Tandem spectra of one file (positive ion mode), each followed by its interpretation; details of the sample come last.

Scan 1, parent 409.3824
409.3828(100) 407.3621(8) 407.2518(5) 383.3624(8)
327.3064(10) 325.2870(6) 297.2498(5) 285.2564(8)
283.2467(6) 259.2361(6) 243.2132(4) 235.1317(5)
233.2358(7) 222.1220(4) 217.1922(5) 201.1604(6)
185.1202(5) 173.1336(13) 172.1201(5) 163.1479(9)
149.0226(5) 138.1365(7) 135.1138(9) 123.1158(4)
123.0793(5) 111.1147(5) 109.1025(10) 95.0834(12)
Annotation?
Tentative composition C30H49+. Eluted at 9.2 min.

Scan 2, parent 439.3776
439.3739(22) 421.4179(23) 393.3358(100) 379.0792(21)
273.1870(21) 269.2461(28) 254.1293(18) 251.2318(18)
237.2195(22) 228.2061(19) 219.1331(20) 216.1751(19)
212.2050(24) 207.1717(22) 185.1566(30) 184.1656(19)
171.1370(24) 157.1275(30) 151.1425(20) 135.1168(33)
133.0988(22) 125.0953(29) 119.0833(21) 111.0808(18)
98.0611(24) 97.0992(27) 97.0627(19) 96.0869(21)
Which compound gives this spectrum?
Tentative composition C27H51O4+. Some main peaks are unassigned, so the spectrum may be mixed. Eluted at 9.2 min.

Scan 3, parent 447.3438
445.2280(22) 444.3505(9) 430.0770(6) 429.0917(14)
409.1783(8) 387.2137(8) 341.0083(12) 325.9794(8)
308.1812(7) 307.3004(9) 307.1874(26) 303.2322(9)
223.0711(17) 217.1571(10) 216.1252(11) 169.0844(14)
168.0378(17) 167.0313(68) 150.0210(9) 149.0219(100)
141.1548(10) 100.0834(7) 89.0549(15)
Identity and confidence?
C28H47O4+; most likely C28H46O4 as [M+H]+. No structure assigned. Eluted at 9.3 min.

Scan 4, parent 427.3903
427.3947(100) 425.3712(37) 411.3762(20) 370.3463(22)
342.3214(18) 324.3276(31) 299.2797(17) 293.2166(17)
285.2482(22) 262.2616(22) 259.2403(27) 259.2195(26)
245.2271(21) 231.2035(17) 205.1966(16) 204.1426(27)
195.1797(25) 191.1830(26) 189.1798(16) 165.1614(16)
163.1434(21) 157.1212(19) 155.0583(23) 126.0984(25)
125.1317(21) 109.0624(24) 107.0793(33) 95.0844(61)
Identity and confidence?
The ion is C30H51O+. A better scan would help confirm this. Some main peaks are unassigned, so the spectrum may be mixed. Eluted at 9.3 min.

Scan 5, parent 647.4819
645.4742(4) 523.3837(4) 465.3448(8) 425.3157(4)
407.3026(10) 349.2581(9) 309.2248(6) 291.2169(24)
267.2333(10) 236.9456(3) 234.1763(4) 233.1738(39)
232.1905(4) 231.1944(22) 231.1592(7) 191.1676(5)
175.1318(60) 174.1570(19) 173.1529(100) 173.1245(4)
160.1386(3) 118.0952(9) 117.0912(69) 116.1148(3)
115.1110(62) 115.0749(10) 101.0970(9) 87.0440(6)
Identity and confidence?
Small ions: 101.0970 C6H13O+, 87.0440 C4H7O2+. Eluted at 9.3 min.

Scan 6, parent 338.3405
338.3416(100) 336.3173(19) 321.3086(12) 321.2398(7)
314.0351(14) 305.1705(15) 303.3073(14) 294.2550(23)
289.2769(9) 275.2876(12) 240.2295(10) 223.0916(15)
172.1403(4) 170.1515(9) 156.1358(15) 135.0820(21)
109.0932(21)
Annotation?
The ion is C22H44NO+. A better scan would help confirm this. Eluted at 9.4 min.

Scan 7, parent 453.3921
453.3909(20)[C28H53O4+ precursor] 451.2559(10) 433.3004(11) 425.3075(12)
409.3680(18)[C26H49O3+ loss of C2H4O] 408.3500(15) 407.3488(100)[C26H47O3+ loss of C2H6O] 389.3387(30)[C26H45O2+ loss of C2H8O2]
377.3650(13) 377.1980(9) 351.1720(10) 275.2803(13)
265.2486(98) 251.1958(9) 247.2401(20)[C18H31+] 237.2156(23)
221.1436(18) 219.1962(12)[C12H27O3+] 189.1483(17)[C10H21O3+] 172.1456(9)
171.1371(80)[C10H19O2+] 163.0735(9) 157.1209(13)[C9H17O2+] 155.1761(16)
139.0737(14) 125.0964(17)[C8H13O+] 117.0873(15) 115.1075(17)
Annotation?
C28H53O4+; most likely C28H52O4 as [M+H]+. No structure assigned. Estimated probability 0.82. Eluted at 9.4 min.
Candidates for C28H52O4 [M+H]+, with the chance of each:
CCCCCCCCC=CCCCCCCCC(=O)OCCCCCCCC(=O)OCC (in silico): 0.05
7-[(Z)-octadec-9-enoyl]oxydecanoic acid, CCCCCCCCC=CCCCCCCCC(=O)OC(CCC)CCCCCC(=O)O: 0.03
CCCCCCCCC=CCCCCCCCC(=O)OC(CCCCCC)CC(=O)OC (in silico): 0.03
not listed: 0.89

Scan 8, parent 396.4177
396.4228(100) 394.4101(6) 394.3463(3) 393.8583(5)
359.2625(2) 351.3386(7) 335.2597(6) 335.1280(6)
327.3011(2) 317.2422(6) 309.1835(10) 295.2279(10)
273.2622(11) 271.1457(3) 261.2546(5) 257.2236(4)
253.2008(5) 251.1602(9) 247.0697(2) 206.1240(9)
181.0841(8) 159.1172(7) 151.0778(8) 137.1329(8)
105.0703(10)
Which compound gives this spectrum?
Tentative composition C26H54NO+. A better scan would help confirm this. Eluted at 9.5 min.

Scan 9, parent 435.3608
396.4453(15) 396.4161(9) 291.1541(8) 285.2234(13)
285.1973(10) 276.2000(7) 267.1787(15) 249.1777(10)
223.1129(9) 199.1027(14) 169.0835(13) 150.0929(11)
133.1003(13)[C10H13+] 116.9907(10) 111.0800(9)[C7H11O+] 98.9851(100)[H4O4P+]
Annotation?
The ion is C24H52O4P+. Likely class: Organic phosphoric acids and derivatives. A better scan would help confirm this. Estimated probability 0.92. Eluted at 9.5 min.
Candidates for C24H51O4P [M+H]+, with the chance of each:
Tris(2-ethylhexyl)phosphate, CCCCC(CC)COP(=O)(OCC(CC)CCCC)OCC(CC)CCCC: 0.27
didodecyl hydrogen phosphate, CCCCCCCCCCCCOP(=O)(O)OCCCCCCCCCCCC: 0.05
trioctyl phosphate, CCCCCCCCOP(=O)(OCCCCCCCC)OCCCCCCCC: 0.03
not listed: 0.65

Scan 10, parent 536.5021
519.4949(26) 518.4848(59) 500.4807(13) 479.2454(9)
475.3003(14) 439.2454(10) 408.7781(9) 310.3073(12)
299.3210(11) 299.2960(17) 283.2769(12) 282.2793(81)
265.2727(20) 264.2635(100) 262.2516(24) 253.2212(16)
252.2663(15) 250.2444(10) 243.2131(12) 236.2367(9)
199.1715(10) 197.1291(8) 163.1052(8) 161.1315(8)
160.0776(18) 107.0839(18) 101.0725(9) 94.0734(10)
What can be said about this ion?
The ion is C34H66NO3+. Eluted at 9.5 min.

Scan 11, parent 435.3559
435.3606(14)[C24H52O4P+ precursor] 433.7142(6) 433.3298(9) 433.2581(7)
420.2757(9) 379.1309(6) 377.1676(2) 376.3629(7)
361.2013(3) 311.1129(8) 274.0380(8) 267.1747(4)
251.1846(14) 174.1365(11) 151.1096(13) 98.9834(100)[H4O4P+]
What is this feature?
The ion is C24H52O4P+. A better scan would help confirm this. Estimated probability 0.92. Eluted at 9.5 min.
Candidates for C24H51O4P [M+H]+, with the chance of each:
Tris(2-ethylhexyl)phosphate, CCCCC(CC)COP(=O)(OCC(CC)CCCC)OCC(CC)CCCC: 0.27
didodecyl hydrogen phosphate, CCCCCCCCCCCCOP(=O)(O)OCCCCCCCCCCCC: 0.05
trioctyl phosphate, CCCCCCCCOP(=O)(OCCCCCCCC)OCCCCCCCC: 0.03
not listed: 0.65

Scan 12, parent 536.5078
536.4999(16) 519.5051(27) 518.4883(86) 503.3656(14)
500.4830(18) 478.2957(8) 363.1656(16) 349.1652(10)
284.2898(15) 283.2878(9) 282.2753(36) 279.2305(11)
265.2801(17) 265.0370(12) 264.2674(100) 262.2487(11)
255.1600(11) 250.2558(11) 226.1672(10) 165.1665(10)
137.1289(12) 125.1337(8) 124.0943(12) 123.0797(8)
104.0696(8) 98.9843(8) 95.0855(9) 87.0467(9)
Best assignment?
Small ions: 104.0696 C4H10NO2+, 95.0855 C7H11+. Eluted at 9.5 min.

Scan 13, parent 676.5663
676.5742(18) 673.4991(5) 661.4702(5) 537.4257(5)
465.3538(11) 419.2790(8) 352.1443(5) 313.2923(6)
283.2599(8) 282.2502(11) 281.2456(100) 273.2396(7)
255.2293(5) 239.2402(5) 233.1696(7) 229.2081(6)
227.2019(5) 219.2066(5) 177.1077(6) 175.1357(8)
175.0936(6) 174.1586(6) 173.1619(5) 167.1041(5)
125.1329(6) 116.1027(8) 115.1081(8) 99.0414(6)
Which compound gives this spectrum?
Small ions: 174.1586 C8H20N3O+, 125.1329 C9H17+. Eluted at 9.6 min.

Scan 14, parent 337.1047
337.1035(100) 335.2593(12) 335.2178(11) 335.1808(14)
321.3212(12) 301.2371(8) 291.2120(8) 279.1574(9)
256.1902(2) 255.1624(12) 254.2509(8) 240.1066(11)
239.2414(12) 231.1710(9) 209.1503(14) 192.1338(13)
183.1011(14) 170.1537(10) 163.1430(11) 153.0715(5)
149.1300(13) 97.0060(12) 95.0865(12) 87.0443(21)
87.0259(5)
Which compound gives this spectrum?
Tentative composition C18H18NaO5+. A better scan would help confirm this. Eluted at 9.6 min.

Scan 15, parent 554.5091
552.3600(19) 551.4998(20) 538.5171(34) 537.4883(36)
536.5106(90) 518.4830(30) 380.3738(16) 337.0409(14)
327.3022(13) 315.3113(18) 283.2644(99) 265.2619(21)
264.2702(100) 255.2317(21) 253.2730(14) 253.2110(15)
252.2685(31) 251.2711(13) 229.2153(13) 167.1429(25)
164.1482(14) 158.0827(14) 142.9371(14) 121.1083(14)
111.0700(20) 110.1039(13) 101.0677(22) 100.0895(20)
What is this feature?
The ion is C34H68NO4+. A better scan would help confirm this. Eluted at 9.6 min.

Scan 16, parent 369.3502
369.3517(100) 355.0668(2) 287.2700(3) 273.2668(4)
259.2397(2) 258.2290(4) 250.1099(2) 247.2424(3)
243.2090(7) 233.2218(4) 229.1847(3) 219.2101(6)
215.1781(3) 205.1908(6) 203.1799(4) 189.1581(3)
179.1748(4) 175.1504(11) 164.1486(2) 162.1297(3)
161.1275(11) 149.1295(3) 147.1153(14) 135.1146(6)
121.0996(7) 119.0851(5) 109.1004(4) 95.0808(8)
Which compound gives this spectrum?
Tentatively Cholesterol, CC(C)CCCC(C)C1CCC2C3CC=C4CC(O)CCC4(C)C3CCC12C or a related isomer (C27H46O, [M+H-H2O]+). Eluted at 9.6 min.

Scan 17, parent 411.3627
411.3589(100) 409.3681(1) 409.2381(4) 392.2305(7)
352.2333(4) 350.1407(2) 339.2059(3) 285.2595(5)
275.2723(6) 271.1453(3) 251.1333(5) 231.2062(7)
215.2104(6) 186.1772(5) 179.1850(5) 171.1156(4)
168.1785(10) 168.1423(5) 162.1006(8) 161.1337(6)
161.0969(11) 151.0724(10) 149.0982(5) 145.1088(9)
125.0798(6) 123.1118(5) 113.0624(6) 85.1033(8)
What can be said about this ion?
Tentative composition C29H47O+. A better scan would help confirm this. Eluted at 9.7 min.

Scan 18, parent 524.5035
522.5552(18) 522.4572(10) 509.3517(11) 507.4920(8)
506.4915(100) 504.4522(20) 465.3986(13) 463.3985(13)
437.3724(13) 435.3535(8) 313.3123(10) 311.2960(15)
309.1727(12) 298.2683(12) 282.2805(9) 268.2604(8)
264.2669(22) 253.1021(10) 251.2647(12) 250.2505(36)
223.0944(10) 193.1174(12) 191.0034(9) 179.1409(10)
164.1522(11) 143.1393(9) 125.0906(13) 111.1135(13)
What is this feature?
C33H66NO3+; most likely C33H65NO3 as [M+H]+. No structure assigned. Eluted at 9.7 min.

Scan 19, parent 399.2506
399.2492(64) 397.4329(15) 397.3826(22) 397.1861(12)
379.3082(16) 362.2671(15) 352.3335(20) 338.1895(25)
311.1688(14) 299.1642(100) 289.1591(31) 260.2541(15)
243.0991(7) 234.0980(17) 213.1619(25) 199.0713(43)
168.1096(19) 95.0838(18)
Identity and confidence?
Tentative composition C18H40O7P+. Eluted at 9.7 min.

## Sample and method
Species: Homo sapiens
Instrument: maXis
Preparation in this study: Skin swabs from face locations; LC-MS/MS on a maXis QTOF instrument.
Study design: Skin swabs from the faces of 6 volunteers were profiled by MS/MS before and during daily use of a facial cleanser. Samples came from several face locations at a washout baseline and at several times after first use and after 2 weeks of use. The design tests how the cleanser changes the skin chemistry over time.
Time: day 1, 0 hours after first use
Material: facial skin swab
Treatment: Colgate facial cleanser
Project: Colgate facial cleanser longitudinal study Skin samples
Tags: Facial cleanser, skin, temporal
MassIVE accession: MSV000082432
